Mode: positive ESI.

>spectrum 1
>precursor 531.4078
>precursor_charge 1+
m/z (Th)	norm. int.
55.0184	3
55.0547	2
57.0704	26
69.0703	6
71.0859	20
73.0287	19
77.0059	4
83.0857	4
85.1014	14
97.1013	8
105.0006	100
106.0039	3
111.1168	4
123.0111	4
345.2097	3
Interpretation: [M+H]+ of C30H58O5S; probably CCCCCCCCCCCCOC(=O)CCSCCC(=O)OCCCCCCC(O)CCCCC or a near isomer. Likely class: Carboxylic acids and derivatives. It comes off at 7.9 min.
Peaks: 57.0704 = C4H9+ | 69.0703 = C5H9+ | 71.0859 = C5H11+ | 73.0287 = C3H5O2+ | 77.0059 = C2H5OS+ | 83.0857 = C6H11+ | 85.1014 = C6H13+ | 97.1013 = C7H13+ | 105.0006 = C3H5O2S+ | 111.1168 = C8H15+
Chance of each structure for C30H58O5S [M+H]+: Didodecyl 3,3'-sulphinylbispropionate, CCCCCCCCCCCCOC(=O)CC[S+]([O-])CCC(=O)OCCCCCCCCCCCC, p=30% | CCCCCCCCCCCCOC(=O)CCSCCC(=O)OCCCCCCC(O)CCCCC, p=5% | CCCCCCCCCCCCOC(=O)CCSCC(O)C(=O)OCCCCCCCCCCCC, p=4% | CC(C)CCCCCCCCCOC(=O)CC[S+]([O-])CCC(=O)OCCCCCCCCCC(C)C (in silico), p=3% | CCCCCCCCCCCCOC(=O)CCSCCC(=O)OCCCCCCCCCCCCO (in silico), p=3% | none of these, p=55%

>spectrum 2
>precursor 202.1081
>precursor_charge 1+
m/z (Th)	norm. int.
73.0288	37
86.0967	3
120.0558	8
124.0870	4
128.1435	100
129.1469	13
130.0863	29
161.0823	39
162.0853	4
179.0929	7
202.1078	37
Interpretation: Best ion formula, uncertain: C9H16NO4+. This scan alone may not settle the call. It comes off at 7.6 min.

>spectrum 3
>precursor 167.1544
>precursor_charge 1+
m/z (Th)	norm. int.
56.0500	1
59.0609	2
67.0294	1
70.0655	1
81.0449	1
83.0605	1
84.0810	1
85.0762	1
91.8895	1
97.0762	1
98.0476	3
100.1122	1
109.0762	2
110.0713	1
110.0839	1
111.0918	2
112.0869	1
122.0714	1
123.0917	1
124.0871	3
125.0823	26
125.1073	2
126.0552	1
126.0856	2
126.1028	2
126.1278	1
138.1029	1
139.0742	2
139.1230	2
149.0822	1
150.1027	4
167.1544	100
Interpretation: Best ion formula, uncertain: C10H19N2+. This ion alone may not settle the call. It comes off at 8.0 min.

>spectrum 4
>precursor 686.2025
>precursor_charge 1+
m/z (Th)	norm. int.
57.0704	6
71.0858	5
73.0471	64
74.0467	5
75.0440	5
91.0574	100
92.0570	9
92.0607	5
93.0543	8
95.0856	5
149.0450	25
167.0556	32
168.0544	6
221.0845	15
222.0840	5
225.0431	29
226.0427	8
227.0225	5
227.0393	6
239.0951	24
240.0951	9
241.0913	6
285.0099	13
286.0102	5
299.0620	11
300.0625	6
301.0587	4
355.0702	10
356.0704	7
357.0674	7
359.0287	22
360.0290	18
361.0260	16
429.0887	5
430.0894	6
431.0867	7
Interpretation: Small ions: 149.0450 C5H9O5+, 95.0856 C7H11+, 93.0543 C3H9O3+, 57.0704 C4H9+. It comes off at 7.7 min.

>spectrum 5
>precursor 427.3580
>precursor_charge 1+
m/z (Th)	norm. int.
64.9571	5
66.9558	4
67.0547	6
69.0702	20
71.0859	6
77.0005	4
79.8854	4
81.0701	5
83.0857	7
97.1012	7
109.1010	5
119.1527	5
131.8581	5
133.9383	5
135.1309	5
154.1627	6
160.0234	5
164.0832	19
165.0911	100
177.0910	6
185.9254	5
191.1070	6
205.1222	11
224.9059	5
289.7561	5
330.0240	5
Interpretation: Likely formula C29H46O2 ([M+H]+, ion C29H47O2+). It comes off at 7.9 min.
Peaks: 67.0547 = C5H7+ | 69.0702 = C5H9+ | 71.0859 = C5H11+ | 81.0701 = C6H9+ | 83.0857 = C6H11+ | 97.1012 = C7H13+ | 109.1010 = C8H13+ | 164.0832 = C10H12O2+• | 165.0911 = C10H13O2+ | 177.0910 = C11H13O2+ | 191.1070 = C12H15O2+ | 205.1222 = C13H17O2+
Chance of each structure for C29H46O2 [M+H]+: CC(C)=CCCC(C)=CCCC(C)CCCC1(C)CCc2c(C)c(O)c(C)c(C)c2O1, p=48% | none of these, p=52%

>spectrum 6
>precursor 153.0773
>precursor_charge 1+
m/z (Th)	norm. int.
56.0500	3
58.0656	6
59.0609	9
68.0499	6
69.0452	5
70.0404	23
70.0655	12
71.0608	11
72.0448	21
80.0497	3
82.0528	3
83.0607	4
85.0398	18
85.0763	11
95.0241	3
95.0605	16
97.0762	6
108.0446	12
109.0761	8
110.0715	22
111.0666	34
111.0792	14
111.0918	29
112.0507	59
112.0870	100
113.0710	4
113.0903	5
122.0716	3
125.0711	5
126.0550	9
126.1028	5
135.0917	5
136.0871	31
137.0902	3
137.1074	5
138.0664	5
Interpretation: Best ion formula, uncertain: C6H9N4O+. It comes off at 7.6 min.
Peaks: 58.0656 = C3H8N+ | 59.0609 = C2H7N2+ | 68.0499 = C4H6N+ | 69.0452 = C3H5N2+ | 70.0655 = C4H8N+ | 71.0608 = C3H7N2+ | 72.0448 = C3H6NO+ | 83.0607 = C4H7N2+ | 85.0398 = C3H5N2O+ | 85.0763 = C4H9N2+ | 95.0605 = C5H7N2+ | 97.0762 = C5H9N2+ | 110.0715 = C5H8N3+ | 111.0666 = C4H7N4+ | 112.0507 = C4H6N3O+

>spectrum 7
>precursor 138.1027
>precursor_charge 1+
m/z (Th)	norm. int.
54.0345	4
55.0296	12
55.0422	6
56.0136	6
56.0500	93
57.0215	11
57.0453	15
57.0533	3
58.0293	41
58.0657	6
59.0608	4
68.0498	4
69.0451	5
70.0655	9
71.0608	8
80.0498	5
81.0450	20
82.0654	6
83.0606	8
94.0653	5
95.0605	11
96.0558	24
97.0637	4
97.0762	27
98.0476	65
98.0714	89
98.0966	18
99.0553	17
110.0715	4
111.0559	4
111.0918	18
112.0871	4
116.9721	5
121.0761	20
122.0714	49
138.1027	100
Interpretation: Likely formula C7H11N3 ([M+H]+, ion C7H12N3+). It comes off at 7.6 min.
Peaks: 55.0296 = C2H3N2+ | 56.0500 = C3H6N+ | 57.0453 = C2H5N2+ | 58.0657 = C3H8N+ | 59.0608 = C2H7N2+ | 69.0451 = C3H5N2+ | 70.0655 = C4H8N+ | 71.0608 = C3H7N2+ | 80.0498 = C5H6N+ | 81.0450 = C4H5N2+ | 82.0654 = C5H8N+ | 83.0606 = C4H7N2+ | 94.0653 = C6H8N+ | 95.0605 = C5H7N2+ | 96.0558 = C4H6N3+ | 97.0762 = C5H9N2+ | 98.0714 = C4H8N3+ | 98.0966 = C6H12N+ | 110.0715 = C5H8N3+ | 111.0918 = C6H11N2+ | 112.0871 = C5H10N3+ | 121.0761 = C7H9N2+ | 122.0714 = C6H8N3+ | 138.1027 = precursor

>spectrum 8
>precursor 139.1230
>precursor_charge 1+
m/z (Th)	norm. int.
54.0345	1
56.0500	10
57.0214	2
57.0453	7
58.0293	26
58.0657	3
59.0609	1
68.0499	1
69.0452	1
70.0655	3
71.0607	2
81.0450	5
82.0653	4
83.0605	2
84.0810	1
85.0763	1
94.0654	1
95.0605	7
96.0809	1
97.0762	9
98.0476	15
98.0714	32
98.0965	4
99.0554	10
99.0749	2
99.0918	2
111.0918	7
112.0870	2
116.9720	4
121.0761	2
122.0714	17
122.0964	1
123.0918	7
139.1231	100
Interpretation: Best ion formula, uncertain: C8H15N2+. This spectrum alone may not be enough to confirm it. Much of the strong signal is not assigned to this ion. It comes off at 7.7 min.

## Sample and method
Sample origin: Homo sapiens
MS platform: Q Exactive
Material: human milk
